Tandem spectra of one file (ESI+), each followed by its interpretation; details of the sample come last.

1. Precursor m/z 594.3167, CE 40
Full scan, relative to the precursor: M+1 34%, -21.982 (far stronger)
86.097:1.00 = C5H12N+, 301.794:0.80, 535.242:0.75, 146.983:0.61 = C2H5NaO4P+, 411.253:0.35, 594.315:0.34 = C29H50NNaO8P+ precursor, 81.071:0.17 = C6H9+, 119.855:0.16, 322.757:0.16, 573.514:0.16
Call: Best ion formula, uncertain: C29H50NNaO8P+. RT 77 s.

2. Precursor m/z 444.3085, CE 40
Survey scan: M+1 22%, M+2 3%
299.162:1.00, 199.074:0.83 = C6H16O5P+, 399.253:0.81 = C18H40O7P+, 57.071:0.77 = C4H9+, 101.097:0.36 = C6H13O+, 83.086:0.34 = C6H11+, 55.055:0.29 = C4H7+, 301.781:0.19, 51.992:0.14
Call: Likely formula C20H43O7P ([M+NH4]+, ion C20H47NO7P+). Estimated probability 0.87. RT 74 s.

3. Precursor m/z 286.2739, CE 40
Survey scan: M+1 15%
58.066:1.00 = C3H8N+, 76.077:0.32 = C3H10NO+, 286.275:0.32 = C17H36NO2+ precursor, 255.232:0.25, 57.071:0.07 = C4H9+, 71.087:0.04 = C5H11+, 56.050:0.03, 95.087:0.02, 85.102:0.02
Call: [M+H]+ of C17H35NO2; a weak lead is N-(2-hydroxypropyl)tetradecanamide, CCCCCCCCCCCCCC(=O)NCC(C)O or something close to it. Class: Fatty Acyls. Estimated probability 0.55. RT 75 s.
Chance of each structure for C17H35NO2 [M+H]+: N-(2-hydroxypropyl)tetradecanamide, CCCCCCCCCCCCCC(=O)NCC(C)O, p=0.55 | none of these, p=0.45

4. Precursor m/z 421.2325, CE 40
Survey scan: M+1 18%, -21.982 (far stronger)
421.233:1.00 = C18H39NaO7P+ precursor, 321.146:0.14 = C12H27NaO6P+, 146.982:0.10 = C2H5NaO4P+, 221.032:0.04, 178.060:0.04, 221.057:0.03 = C6H15NaO5P+, 86.023:0.03
Call: [M+Na]+ of C18H39O7P; best candidate, uncertain: Tri(butoxyethyl)phosphate, CCCCOCCOP(=O)(OCCOCCCC)OCCOCCCC. Estimated probability 0.62. RT 75 s.
Chance of each structure for C18H39O7P [M+Na]+: Tri(butoxyethyl)phosphate, CCCCOCCOP(=O)(OCCOCCCC)OCCOCCCC, p=0.67 | none of these, p=0.33

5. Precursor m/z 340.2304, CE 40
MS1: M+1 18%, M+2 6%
81.071:1.00 = C6H9+, 136.043:0.35 = C4H10NO2S+ (*SCC(N)C(=O)OC), 95.086:0.32 = C7H11+, 121.102:0.16 = C9H13+, 69.071:0.16 = C5H9+ (*CC=C(C)C), 149.133:0.14 = C11H17+, 109.102:0.12 = C8H13+, 137.133:0.11 = C10H17+ (*CC=C(C)CCC=C(C)C), 93.071:0.11 = C7H9+, 67.055:0.09 = C5H7+
Call: Likely S-[(2E,6E)-farnesyl]-cysteine methyl ester, COC(=O)C(N)CSCC=C(C)CCC=C(C)CCC=C(C)C (C19H33NO2S, [M+H]+). Estimated probability 0.76. RT 77 s.
Chance of each structure for C19H33NO2S [M+H]+: S-[(2E,6E)-farnesyl]-cysteine methyl ester, COC(=O)C(N)CSCC=C(C)CCC=C(C)CCC=C(C)C, p=0.76 | none of these, p=0.24

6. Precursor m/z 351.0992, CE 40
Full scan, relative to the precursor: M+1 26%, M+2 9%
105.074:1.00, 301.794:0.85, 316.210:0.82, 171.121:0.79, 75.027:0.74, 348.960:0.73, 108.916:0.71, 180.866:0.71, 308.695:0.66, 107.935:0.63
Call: Composition C19H20KO4+; not identified further. This ion alone may not settle the call. Some main peaks are unassigned, so the spectrum may be mixed. RT 69 s.

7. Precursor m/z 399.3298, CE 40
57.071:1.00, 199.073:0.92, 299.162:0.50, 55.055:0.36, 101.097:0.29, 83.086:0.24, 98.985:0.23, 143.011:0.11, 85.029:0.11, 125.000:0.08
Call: Composition C23H44NO4+; not identified further. What was isolated is the M+1 isotope of that ion. Estimated probability 0.98. The spectrum may be mixed. RT 76 s.

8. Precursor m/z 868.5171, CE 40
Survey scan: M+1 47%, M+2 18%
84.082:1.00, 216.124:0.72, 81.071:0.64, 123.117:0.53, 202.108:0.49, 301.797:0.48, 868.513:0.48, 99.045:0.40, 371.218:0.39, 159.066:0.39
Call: Small ions: 159.066 C7H11O4+, 123.117 C9H15+, 99.045 C5H7O2+, 84.082 C5H10N+, 81.071 C6H9+. Often a marker: 84.082 (lysine or pipecolate immonium); isomers are possible. RT 66 s.

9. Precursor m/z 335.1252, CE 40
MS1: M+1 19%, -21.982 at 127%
335.126:1.00 = C19H20NaO4+ precursor, 91.055:0.06 = C7H7+, 89.060:0.04, 67.055:0.04 = C5H7+, 56.046:0.03
Call: Best ion formula, uncertain: C19H20NaO4+. Estimated probability 0.52. RT 69 s.
Chance of each structure for C19H20O4 [M+Na]+: Benzyl butyl phthalate, CCCCOC(=O)c1ccccc1C(=O)OCc1ccccc1, p=0.34 | none of these, p=0.66

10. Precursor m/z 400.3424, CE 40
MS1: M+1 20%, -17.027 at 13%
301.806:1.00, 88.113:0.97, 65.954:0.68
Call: Composition C23H46NO4+; not identified further. Some main peaks are unassigned, so the spectrum may be mixed. RT 66 s.

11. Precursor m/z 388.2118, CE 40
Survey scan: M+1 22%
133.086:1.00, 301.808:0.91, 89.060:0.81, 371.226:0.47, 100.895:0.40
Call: Best ion formula, uncertain: C22H30NO5+. A better scan would help confirm this. Estimated probability 0.77. RT 65 s.
Chance of each structure for C22H29NO5 [M+H]+: Trimebutine, CCC(COC(=O)c1cc(OC)c(OC)c(OC)c1)(c1ccccc1)N(C)C, p=0.11 | none of these, p=0.89

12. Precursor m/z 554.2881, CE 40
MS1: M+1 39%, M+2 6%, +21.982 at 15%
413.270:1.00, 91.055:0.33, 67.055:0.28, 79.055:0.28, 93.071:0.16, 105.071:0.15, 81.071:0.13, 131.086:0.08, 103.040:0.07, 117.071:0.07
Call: Tentative formulas, best first: C28H45NO8P+ (score 0.45, explains 87%). Small ions: 131.086 C10H11+, 117.071 C9H9+, 105.071 C8H9+, 103.040 C4H7O3+, 93.071 C7H9+, 91.055 C7H7+, 81.071 C6H9+, 79.055 C6H7+, 67.055 C5H7+. Often a marker: 91.055 (benzyl or tropylium); isomers are possible. RT 74 s.

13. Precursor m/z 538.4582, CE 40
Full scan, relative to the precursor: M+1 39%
198.185:1.00, 413.375:0.70 = C24H49N2O3+, 197.202:0.43 = C12H25N2+, 538.461:0.40 = C31H60N3O4+ precursor, 100.113:0.20 = C6H14N+, 216.197:0.19 = C12H26NO2+, 439.356:0.17 = C25H47N2O4+, 83.086:0.17 = C6H11+, 301.782:0.15, 377.355:0.14 = C24H45N2O+
Call: Likely formula C31H59N3O4 ([M+H]+, ion C31H60N3O4+). Estimated probability 0.92. RT 74 s.
Chance of each structure for C31H59N3O4 [M+H]+: O=C(O)CCCCCCCCCCCNC(=O)CCCCCCCCCCCNC(=O)NC1CCCCC1 (in silico), p=0.22 | none of these, p=0.78

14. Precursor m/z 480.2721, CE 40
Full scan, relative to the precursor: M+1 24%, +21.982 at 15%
339.254:1.00, 103.040:0.29 = C4H7O3+, 69.071:0.16 = C5H9+, 55.055:0.14 = C4H7+, 113.060:0.13 = C6H9O2+, 67.055:0.12 = C5H7+, 81.071:0.12 = C6H9+, 57.035:0.11 = C3H5O+, 121.102:0.10 = C9H13+, 83.087:0.10 = C6H11+
Call: Composition C22H43NO8P+; not identified further. Class: Glycerophospholipids. Estimated probability 0.97. RT 74 s.

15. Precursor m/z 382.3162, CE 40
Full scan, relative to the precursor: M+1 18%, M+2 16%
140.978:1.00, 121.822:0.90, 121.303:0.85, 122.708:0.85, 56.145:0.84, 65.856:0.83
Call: Composition C19H44NO6+; not identified further. A better scan would help confirm this. Some main peaks are unassigned, so the spectrum may be mixed. RT 71 s.

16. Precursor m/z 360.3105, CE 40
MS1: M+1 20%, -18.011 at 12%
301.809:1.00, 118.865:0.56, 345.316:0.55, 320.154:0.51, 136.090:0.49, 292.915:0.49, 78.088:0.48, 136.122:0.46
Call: Best ion formula, uncertain: C20H42NO4+. This ion alone may not settle the call. Some main peaks are unassigned, so the spectrum may be mixed. RT 68 s.

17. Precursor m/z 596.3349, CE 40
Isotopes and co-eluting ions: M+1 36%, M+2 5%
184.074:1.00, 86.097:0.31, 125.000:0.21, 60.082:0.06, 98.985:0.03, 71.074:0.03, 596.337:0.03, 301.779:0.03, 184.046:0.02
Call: Tentative formulas, best first: C36H47NNaO5+ (score 0.10, explains 70%). Small ions: 86.097 C5H12N+. RT 72 s.

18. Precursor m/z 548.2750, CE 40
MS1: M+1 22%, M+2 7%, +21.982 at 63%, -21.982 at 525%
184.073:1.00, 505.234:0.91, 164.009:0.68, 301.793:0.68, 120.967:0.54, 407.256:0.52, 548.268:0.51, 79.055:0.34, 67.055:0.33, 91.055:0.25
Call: Small ions: 91.055 C7H7+, 79.055 C6H7+. Often a marker: 91.055 (benzyl or tropylium); isomers are possible. RT 67 s.

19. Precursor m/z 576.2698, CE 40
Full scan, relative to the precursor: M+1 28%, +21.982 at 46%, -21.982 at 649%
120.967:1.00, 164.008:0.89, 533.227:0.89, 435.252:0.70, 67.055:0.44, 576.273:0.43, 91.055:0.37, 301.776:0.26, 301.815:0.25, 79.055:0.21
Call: Mass differences fit C2H8NO4P to 435.252. Small ions: 91.055 C7H7+, 79.055 C6H7+. Often a marker: 91.055 (benzyl or tropylium); isomers are possible. RT 75 s.

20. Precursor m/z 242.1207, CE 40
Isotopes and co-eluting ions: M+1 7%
242.121:1.00 = C12H20NO2S+ precursor, 106.066:0.60 = C7H8N+, 196.080:0.07 = C10H14NOS+, 214.087:0.06, 93.058:0.06, 57.071:0.05 = C4H9+, 168.045:0.04
Call: Best ion formula, uncertain: C12H20NO2S+. The call may need more than this one scan. Estimated probability 0.70. RT 71 s.

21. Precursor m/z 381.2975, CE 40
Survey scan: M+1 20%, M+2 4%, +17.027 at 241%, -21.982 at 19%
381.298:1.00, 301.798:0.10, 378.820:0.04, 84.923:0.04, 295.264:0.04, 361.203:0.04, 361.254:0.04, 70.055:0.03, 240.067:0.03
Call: Composition C21H42NaO4+; not identified further. This ion alone may not settle the call. RT 75 s.

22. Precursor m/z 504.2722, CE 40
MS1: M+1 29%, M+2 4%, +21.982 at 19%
363.253:1.00, 103.040:0.70 = C4H7O3+, 57.034:0.45 = C3H5O+, 93.071:0.43 = C7H9+, 79.055:0.33 = C6H7+, 67.055:0.28 = C5H7+, 81.071:0.23 = C6H9+, 95.087:0.21 = C7H11+, 91.055:0.21 = C7H7+, 107.086:0.16 = C8H11+
Call: Composition C24H43NO8P+; not identified further. Class: Glycerophospholipids. Estimated probability 0.90. RT 67 s.

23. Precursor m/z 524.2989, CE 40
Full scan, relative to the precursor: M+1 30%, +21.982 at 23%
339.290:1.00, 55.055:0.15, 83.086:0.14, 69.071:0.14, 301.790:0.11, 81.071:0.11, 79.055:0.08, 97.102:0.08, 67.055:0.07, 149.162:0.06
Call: Composition C24H47NO9P+; not identified further. RT 66 s.

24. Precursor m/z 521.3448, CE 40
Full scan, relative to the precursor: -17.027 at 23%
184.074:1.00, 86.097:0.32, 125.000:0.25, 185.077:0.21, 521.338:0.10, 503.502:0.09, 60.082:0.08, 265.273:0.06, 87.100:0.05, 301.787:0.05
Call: Likely the lipid LPC 18:2 (C26H51NO7P, [M]+). What was isolated is the M+1 isotope of that ion. Estimated probability 0.76. RT 68 s.

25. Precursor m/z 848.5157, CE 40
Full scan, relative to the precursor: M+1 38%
105.071:1.00 = C8H9+, 89.061:0.48, 133.086:0.27, 225.129:0.17 = C16H17O+, 373.216:0.13, 301.793:0.12, 91.056:0.10 = C7H7+, 121.066:0.09 = C8H9O+, 103.055:0.08 = C8H7+, 147.082:0.08 = C10H11O+
Call: Best ion formula, uncertain: C46H74NO13+. Estimated probability 0.84. RT 77 s.
Chance of each structure for C46H70O13 [M+NH4]+: CC(OCCOCCOCCOCCOCCOCCOCCOCCOCCOCCOCCOCCOc1ccc(C(C)c2ccccc2)cc1)c1ccccc1 (in silico), p=0.11 | none of these, p=0.89

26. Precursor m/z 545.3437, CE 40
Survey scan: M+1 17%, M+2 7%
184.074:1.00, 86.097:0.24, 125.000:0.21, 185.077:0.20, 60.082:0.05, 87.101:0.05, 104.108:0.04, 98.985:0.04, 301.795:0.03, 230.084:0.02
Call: Tentatively the lipid LPC 20:4 (C28H50NO7P, [M+H]+). What was isolated is the M+1 isotope of that ion. Estimated probability 0.61. RT 67 s.

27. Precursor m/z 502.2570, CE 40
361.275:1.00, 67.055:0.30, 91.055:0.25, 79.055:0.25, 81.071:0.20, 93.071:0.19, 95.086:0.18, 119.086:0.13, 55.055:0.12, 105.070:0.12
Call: Small ions: 119.086 C9H11+, 105.070 C8H9+, 95.086 C7H11+, 93.071 C7H9+, 91.055 C7H7+, 81.071 C6H9+, 79.055 C6H7+, 67.055 C5H7+. Often a marker: 91.055 (benzyl or tropylium); isomers are possible. The spectrum may be mixed. RT 71 s.

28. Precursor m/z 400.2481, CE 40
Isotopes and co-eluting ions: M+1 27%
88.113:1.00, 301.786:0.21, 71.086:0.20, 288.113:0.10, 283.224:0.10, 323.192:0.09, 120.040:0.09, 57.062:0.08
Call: Tentative formulas, best first: C24H34NO4+ (score 0.71, explains 42%). Under C24H34NO4+: fragments: 88.113 C5H14N+, 71.086 C5H11+. RT 70 s.

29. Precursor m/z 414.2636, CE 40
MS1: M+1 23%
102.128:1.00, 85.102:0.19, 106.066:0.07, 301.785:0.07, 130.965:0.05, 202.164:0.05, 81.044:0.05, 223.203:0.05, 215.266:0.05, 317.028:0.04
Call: Small ions: 102.128 C6H16N+, 85.102 C6H13+. RT 69 s.

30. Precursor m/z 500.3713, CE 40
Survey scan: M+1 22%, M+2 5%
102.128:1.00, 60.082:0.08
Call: Tentative formulas, best first: C24H55NO7P+ (score 0.18, explains 50%). Small ions: 102.128 C6H16N+. RT 74 s.

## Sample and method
Organism or sample type: Homo sapiens; Rickettsia parkeri
Instrument: Thermo Q Exactive HF hybrid Orbitrap
Treatment: Rickettsia parkeri infection
Time: 4 days
Strain: A549
Material: A549 cells
Data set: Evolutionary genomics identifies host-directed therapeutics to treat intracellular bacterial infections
